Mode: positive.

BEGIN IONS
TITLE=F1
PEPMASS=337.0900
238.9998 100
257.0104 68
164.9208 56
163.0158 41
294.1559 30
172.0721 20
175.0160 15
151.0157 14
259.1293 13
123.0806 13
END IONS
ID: Fragments with one fitting formula: 172.0721 C6H10N3O3+, 123.0806 C8H11O+. RT = 2.3 min

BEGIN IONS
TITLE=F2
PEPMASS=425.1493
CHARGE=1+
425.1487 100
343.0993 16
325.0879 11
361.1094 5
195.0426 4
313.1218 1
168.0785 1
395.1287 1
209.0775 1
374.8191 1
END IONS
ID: Tentative formulas, best first: C18H25N4O6S+ 0.37. RT = 4.6 min

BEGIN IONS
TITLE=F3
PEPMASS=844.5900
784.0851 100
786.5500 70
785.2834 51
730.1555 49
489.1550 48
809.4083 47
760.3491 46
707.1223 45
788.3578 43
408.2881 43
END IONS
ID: Ion formula probably C49H83NO8P+. A better scan would help confirm this. RT = 14.4 min

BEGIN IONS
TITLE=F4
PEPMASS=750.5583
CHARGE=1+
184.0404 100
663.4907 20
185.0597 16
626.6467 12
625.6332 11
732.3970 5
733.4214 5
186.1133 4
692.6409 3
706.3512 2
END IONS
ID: Tentative formulas, best first: C49H72N3O3+ 0.12. RT = 21.0 min

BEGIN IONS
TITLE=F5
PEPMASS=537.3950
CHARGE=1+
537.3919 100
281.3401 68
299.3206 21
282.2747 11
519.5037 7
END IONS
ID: Ion formula probably C35H53O4+. Some main peaks are unassigned, so the spectrum may be mixed. RT = 21.2 min

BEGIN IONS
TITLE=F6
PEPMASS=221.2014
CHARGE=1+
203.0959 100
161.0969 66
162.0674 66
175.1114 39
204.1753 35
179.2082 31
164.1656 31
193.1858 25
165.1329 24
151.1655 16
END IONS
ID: Ion formula probably C14H25N2+. Some main peaks are unassigned, so the spectrum may be mixed. RT = 25.3 min

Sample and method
MS platform: LTQ Velos ETD
Sample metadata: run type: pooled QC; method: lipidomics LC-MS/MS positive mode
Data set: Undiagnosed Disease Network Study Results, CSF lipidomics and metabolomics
